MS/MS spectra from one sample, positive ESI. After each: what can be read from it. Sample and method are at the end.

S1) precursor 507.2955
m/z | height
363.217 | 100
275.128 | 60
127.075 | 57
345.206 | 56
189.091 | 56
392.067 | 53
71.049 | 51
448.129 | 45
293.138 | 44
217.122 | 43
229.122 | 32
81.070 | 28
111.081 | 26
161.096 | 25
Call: Ion formula probably C28H43O8+. (p = 0.81). RT = 262 s.
Peaks:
  71.049: C4H7O+
  81.070: C6H9+
  111.081: C7H11O+
  127.075: C7H11O2+
  161.096: C11H13O+
  189.091: C12H13O2+
  217.122: C14H17O2+
  229.122: C15H17O2+
  275.128: C16H19O4+
  293.138: C16H21O5+
  345.206: C21H29O4+
  363.217: C21H31O5+

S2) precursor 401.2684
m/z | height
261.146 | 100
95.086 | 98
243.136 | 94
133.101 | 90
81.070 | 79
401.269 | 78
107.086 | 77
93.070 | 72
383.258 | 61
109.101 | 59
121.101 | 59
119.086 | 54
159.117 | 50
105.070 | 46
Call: Ion formula C25H37O4+; adduct and structure open. (p = 1.00). RT = 249 s.
Peaks:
  81.070: C6H9+
  93.070: C7H9+
  95.086: C7H11+
  105.070: C8H9+
  107.086: C8H11+
  109.101: C8H13+
  119.086: C9H11+
  133.101: C10H13+
  159.117: C12H15+
  383.258: C25H35O3+
  401.269: C25H37O4+ (precursor)

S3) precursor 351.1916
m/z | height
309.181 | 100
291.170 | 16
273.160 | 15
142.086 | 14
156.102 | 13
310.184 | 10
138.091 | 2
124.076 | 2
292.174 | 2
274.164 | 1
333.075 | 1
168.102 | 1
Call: Precursor loses C2H2O to 309.181, C2H4O2 to 291.170. Tentative formulas, best first: C18H27N2O5+ (81% of fragment height). The first would be C18H26N2O5 as [M+H]+. If C18H27N2O5+: assigned ions: 309.181 C16H25N2O4+, 291.170 C16H23N2O3+, 273.160 C16H21N2O2+, 156.102 C8H14NO2+, 142.086 C7H12NO2+. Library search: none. RT = 265 s

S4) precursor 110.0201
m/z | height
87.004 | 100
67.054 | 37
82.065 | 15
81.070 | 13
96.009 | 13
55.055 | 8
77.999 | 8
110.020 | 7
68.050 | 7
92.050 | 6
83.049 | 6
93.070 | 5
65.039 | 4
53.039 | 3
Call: Formula: undetermined. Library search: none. RT = 256 s

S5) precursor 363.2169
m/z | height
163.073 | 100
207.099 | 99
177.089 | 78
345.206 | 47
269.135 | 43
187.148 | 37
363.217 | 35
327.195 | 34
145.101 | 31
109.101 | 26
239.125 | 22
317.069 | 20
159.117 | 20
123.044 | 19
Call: Ion C21H31O5+, likely [M+H]+ of C21H30O5; structure open. RT = 260 s

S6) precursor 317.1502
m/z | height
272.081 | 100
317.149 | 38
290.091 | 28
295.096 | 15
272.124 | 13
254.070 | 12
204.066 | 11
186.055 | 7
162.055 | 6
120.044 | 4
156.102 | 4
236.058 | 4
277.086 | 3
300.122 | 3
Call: Ion C17H21N2O4+, likely [M+H]+ of C17H20N2O4; structure open. RT = 255 s

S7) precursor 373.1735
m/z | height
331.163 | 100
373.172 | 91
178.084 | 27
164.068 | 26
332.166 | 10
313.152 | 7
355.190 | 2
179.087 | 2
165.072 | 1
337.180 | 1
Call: Ion formula probably C18H26N2NaO5+. (p = 0.58). RT = 266 s.
Peaks:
  164.068: C7H11NNaO2+
  178.084: C8H13NNaO2+
  313.152: C16H22N2NaO3+
  331.163: C16H24N2NaO4+
  373.172: C18H26N2NaO5+ (precursor)
Ranked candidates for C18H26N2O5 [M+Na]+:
  COC(=O)C(Cc1ccc(O)cc1)NC(=O)C(CC(C)C)NC(C)=O (6%)
  COc1ccc(N(CCC(=O)NCC2CCCO2)C(C)=O)c(OC)c1 (5%)
  COc1ccc(N(CCNC(=O)C2CCOCC2)C(C)=O)c(OC)c1 (4%)
  none of these (85%)

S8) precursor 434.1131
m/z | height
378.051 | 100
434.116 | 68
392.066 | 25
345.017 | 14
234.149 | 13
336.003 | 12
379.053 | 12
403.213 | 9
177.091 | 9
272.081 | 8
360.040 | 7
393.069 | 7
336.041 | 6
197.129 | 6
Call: Precursor loses C3H6 to 392.066, C4H8 to 378.051. Formula: undetermined. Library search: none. RT = 257 s

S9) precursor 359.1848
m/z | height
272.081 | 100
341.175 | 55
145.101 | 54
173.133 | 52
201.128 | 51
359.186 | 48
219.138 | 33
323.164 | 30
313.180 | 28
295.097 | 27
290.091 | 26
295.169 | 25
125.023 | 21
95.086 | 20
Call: Ion formula C21H27O5+; adduct and structure open. (p = 1.00). RT = 255 s.
Peaks:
  95.086: C7H11+
  125.023: C6H5O3+
  145.101: C11H13+
  173.133: C13H17+
  201.128: C14H17O+
  219.138: C14H19O2+
  295.169: C20H23O2+
  313.180: C20H25O3+
  323.164: C21H23O3+
  341.175: C21H25O4+
  359.186: C21H27O5+ (precursor)

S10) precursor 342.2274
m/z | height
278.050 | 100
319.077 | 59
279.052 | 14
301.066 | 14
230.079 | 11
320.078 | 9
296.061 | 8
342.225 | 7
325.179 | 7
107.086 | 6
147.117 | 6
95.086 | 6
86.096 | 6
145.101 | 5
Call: Ion formula C18H32NO5+; adduct and structure open. This scan alone may not settle the call. Much of the strong signal is not assigned to this ion. RT = 257 s

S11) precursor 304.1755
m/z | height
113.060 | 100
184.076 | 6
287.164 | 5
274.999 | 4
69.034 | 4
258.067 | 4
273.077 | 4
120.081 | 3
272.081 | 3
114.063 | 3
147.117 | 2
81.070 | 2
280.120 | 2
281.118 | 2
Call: Ion C14H26NO6+, likely [M+NH4]+ of C14H22O6; structure open. (p = 0.85). RT = 250 s.
Peaks:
  69.034: C4H5O+
  113.060: C6H9O2+
Ranked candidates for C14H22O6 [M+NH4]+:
  C=C(C)C(=O)OCCOCCOCCOC(=O)C(=C)C (58%)
  none of these (42%)

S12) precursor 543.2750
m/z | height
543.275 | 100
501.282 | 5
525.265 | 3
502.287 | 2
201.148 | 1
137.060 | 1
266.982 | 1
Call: Precursor loses H2O to 525.265. Low-mass fragments fit 137.060 C8H9O2+. Formula: undetermined. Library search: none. RT = 260 s

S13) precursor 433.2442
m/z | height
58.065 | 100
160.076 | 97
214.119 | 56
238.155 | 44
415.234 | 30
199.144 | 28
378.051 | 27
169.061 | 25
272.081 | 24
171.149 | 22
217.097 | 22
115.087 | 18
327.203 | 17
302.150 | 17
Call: [M+H]+ of C22H32N4O5; a weak lead is CC(C)CC1NC(=O)C(C)N(C)C(=O)CNC(=O)C(C(O)c2ccccc2)N(C)C1=O or something close to it. Likely class: Carboxylic acids and derivatives. (p = 0.65). RT = 249 s.
Peaks:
  58.065: C3H8N+
  115.087: C5H11N2O+
  160.076: C10H10NO+
  169.061: C7H9N2O3+
  171.149: C9H19N2O+
  199.144: C10H19N2O2+
  214.119: C9H16N3O3+
  217.097: C12H13N2O2+
  238.155: C12H20N3O2+
  302.150: C16H20N3O3+
  327.203: C15H27N4O4+
  415.234: C22H31N4O4+
Ranked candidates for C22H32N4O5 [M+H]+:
  CC(C)CC1NC(=O)C(C)N(C)C(=O)CNC(=O)C(C(O)c2ccccc2)N(C)C1=O (65%)
  none of these (35%)

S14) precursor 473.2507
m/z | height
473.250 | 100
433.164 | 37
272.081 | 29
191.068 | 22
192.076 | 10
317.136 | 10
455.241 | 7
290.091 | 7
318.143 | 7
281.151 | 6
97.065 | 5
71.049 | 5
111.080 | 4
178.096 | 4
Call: Ion C25H38NaO7+, likely [M+Na]+ of C25H38O7; structure open. (p = 0.96). RT = 251 s.
Peaks:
  71.049: C4H7O+
  97.065: C6H9O+
  111.080: C7H11O+
  191.068: C9H12NaO3+
  281.151: C17H22NaO2+
  317.136: C16H22NaO5+
  318.143: C16H23NaO5+•
  455.241: C25H36NaO6+
  473.250: C25H38NaO7+ (precursor)

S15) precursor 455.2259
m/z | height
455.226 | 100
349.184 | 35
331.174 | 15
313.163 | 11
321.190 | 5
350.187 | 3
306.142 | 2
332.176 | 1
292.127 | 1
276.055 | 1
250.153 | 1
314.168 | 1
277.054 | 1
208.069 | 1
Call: [M+Na]+ of C22H32N4O5; a weak lead is CC(C)CC1NC(=O)C(C)N(C)C(=O)CNC(=O)C(C(O)c2ccccc2)N(C)C1=O or something close to it. (p = 0.52). RT = 248 s.
Peaks:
  306.142: C13H21N3NaO4+
  313.163: C15H22N4NaO2+
  321.190: C14H26N4NaO3+
  331.174: C15H24N4NaO3+
  349.184: C15H26N4NaO4+
  455.226: C22H32N4NaO5+ (precursor)
Ranked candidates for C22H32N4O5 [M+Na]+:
  CC(C)CC1NC(=O)C(C)N(C)C(=O)CNC(=O)C(C(O)c2ccccc2)N(C)C1=O (52%)
  none of these (48%)

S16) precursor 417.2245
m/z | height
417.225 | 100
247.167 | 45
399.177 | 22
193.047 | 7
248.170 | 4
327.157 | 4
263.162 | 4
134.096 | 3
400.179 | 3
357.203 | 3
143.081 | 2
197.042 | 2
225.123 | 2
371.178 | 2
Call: Ion C22H34NaO6+, likely [M+Na]+ of C22H34O6; structure open. Likely class: Prenol lipids. (p = 0.89). RT = 256 s.
Peaks:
  193.047: C8H10NaO4+
  197.042: C7H10NaO5+
  247.167: C14H24NaO2+
  263.162: C14H24NaO3+
  327.157: C18H24NaO4+
  357.203: C20H30NaO4+
  417.225: C22H34NaO6+ (precursor)
Ranked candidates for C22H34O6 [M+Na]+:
  Guignardone W, COC1CC(O)C2=C(CC3C(C(C)=CCC(O)C(C)(C)O)CCC3(C)O2)C1=O (44%)
  none of these (56%)

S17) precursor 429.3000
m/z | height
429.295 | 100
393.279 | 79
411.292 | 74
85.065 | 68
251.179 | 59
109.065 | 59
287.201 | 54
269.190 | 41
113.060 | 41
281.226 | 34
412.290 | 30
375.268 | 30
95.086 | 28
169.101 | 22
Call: Precursor loses 2 H2O to 393.279, 3 H2O to 375.268. Low-mass fragments fit 169.101 C13H13+, 113.060 C6H9O2+, 109.065 C7H9O+, 95.086 C7H11+, 85.065 C5H9O+. Formula: undetermined. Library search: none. RT = 266 s

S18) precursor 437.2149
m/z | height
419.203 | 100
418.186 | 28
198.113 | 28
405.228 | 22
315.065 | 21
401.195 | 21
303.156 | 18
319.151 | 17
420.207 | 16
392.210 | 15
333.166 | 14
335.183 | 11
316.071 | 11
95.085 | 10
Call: Precursor loses H2O to 419.203, 2 H2O to 401.195. Tentative formulas, best first: C21H34NaO8+ (47% of fragment height). The first would be C21H34O8 as [M+Na]+. If C21H34NaO8+: main product ions: 419.203 C21H32NaO7+, 335.183 C17H28NaO5+, 319.151 C16H24NaO5+, 303.156 C16H24NaO4+, 95.085 C7H11+. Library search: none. RT = 248 s

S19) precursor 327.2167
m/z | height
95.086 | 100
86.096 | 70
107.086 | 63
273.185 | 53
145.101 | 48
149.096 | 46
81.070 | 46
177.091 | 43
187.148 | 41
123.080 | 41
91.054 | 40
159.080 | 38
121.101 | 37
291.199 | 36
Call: Precursor loses 3 H2O to 273.185. Low-mass fragments fit 149.096 C10H13O+, 123.080 C8H11O+, 107.086 C8H11+, 95.086 C7H11+, 91.054 C7H7+, 86.096 C5H12N+, 81.070 C6H9+. Formula: undetermined. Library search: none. RT = 253 s

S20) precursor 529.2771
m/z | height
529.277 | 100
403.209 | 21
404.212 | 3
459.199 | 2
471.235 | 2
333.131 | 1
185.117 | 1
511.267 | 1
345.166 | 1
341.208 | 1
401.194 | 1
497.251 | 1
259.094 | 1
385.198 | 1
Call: Ion C28H42NaO8+, likely [M+Na]+ of C28H42O8; structure open. (p = 0.71). RT = 251 s.
Peaks:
  185.117: C10H17O3+
  333.131: C16H22NaO6+
  341.208: C20H30NaO3+
  401.194: C21H30NaO6+
  403.209: C21H32NaO6+
  459.199: C23H32NaO8+
  471.235: C25H36NaO7+
  511.267: C28H40NaO7+
  529.277: C28H42NaO8+ (precursor)

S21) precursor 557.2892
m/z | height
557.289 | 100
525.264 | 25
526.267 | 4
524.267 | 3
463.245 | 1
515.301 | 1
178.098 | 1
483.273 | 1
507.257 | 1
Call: Precursor loses CH4O to 525.264. Tentative formulas, best first: C27H45N2O8S+ (66% of fragment height). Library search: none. RT = 263 s

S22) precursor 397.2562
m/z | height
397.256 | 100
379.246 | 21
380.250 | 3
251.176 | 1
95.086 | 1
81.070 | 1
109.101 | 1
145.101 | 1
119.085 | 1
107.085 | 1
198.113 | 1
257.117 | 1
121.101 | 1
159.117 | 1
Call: Ion C20H38NaO6+, likely [M+Na]+ of C20H38O6; structure open. Likely class: Prenol lipids. (p = 0.87). RT = 263 s.
Peaks:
  81.070: C6H9+
  95.086: C7H11+
  107.085: C8H11+
  109.101: C8H13+
  119.085: C9H11+
  145.101: C11H13+
  379.246: C20H36NaO5+
  397.256: C20H38NaO6+ (precursor)

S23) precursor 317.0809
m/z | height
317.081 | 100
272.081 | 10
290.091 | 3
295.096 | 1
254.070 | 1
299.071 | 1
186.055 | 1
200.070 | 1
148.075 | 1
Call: Ion formula probably C20H13O4+. Another ion of the same compound would help confirm this. RT = 260 s

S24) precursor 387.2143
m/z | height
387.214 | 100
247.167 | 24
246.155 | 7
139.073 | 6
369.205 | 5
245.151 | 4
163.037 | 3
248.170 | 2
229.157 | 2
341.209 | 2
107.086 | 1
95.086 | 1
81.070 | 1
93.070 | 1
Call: Ion C21H32NaO5+, likely [M+Na]+ of C21H32O5; structure open. This scan alone may not settle the call. (p = 0.91). RT = 259 s.
Peaks:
  81.070: C6H9+
  93.070: C7H9+
  95.086: C7H11+
  107.086: C8H11+
  139.073: C6H12NaO2+
  163.037: C7H8NaO3+
  229.157: C14H22NaO+
  245.151: C14H22NaO2+
  247.167: C14H24NaO2+
  341.209: C20H30NaO3+
  387.214: C21H32NaO5+ (precursor)

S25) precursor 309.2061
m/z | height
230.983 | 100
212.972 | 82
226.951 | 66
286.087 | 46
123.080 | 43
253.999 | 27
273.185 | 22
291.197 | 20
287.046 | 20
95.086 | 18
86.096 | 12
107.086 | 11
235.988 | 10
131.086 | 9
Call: Precursor loses 2 H2O to 273.185. Low-mass fragments fit 131.086 C10H11+, 123.080 C8H11O+, 107.086 C8H11+, 95.086 C7H11+, 86.096 C5H12N+. Formula: undetermined. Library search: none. RT = 262 s

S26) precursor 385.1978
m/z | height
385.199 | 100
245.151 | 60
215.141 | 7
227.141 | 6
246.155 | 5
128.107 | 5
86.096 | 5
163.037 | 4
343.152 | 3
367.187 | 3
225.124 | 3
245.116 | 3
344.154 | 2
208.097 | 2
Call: Ion C21H30NaO5+, likely [M+Na]+ of C21H30O5; structure open. (p = 0.81). RT = 248 s.
Peaks:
  163.037: C7H8NaO3+
  215.141: C13H20NaO+
  227.141: C14H20NaO+
  245.116: C13H18NaO3+
  245.151: C14H22NaO2+
  343.152: C18H24NaO5+
  367.187: C21H28NaO4+
  385.199: C21H30NaO5+ (precursor)
Ranked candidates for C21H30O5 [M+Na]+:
  Talarolutin A, CC1CC(=O)C2=C(O1)OC1(C)CCC3C(C)(C)C(O)CC(=O)C3(C)C1C2 (9%)
  CC1CC(=O)C2=C(O1)OC1(C)CCC3(O)C(C)(C)CCC(=O)C3(C)C1C2 (6%)
  none of these (85%)

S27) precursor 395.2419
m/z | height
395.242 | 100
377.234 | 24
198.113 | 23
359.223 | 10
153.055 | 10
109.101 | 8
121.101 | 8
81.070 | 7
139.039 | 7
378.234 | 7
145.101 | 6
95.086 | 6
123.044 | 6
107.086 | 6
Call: Ion C22H35O6+, likely [M+H]+ of C22H34O6; structure open. (p = 0.73). RT = 250 s.
Peaks:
  81.070: C6H9+
  95.086: C7H11+
  107.086: C8H11+
  109.101: C8H13+
  123.044: C7H7O2+
  139.039: C7H7O3+
  145.101: C11H13+
  153.055: C8H9O3+
  359.223: C22H31O4+
  377.234: C22H33O5+
  395.242: C22H35O6+ (precursor)

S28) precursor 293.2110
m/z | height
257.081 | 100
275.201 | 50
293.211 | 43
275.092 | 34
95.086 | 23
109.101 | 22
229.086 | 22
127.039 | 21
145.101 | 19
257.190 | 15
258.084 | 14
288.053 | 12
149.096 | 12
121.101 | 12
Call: Ion formula C18H29O3+; adduct and structure open. (p = 1.00). RT = 255 s.
Peaks:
  95.086: C7H11+
  109.101: C8H13+
  127.039: C6H7O3+
  145.101: C11H13+
  149.096: C10H13O+
  257.190: C18H25O+
  275.201: C18H27O2+
  293.211: C18H29O3+ (precursor)

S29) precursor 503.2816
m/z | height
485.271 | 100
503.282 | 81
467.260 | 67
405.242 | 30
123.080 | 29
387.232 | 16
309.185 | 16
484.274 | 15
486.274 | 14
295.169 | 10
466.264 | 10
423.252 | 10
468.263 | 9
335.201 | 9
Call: Precursor loses H2O to 485.271, 2 H2O to 467.260. Low-mass fragments fit 123.080 C8H11O+. Formula: undetermined. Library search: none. RT = 262 s

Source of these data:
Species: Alternaria
Acquired on: Q Exactive
Preparation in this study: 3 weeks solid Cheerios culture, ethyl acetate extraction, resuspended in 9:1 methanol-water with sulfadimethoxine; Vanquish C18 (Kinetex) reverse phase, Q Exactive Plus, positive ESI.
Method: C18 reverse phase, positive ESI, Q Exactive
Time: 3 weeks
Extract: ethyl acetate
Material: fungal culture extract
Project: Chemical and Genetic Fungal Diversity
Keywords: LCMS, ALTERNARIA
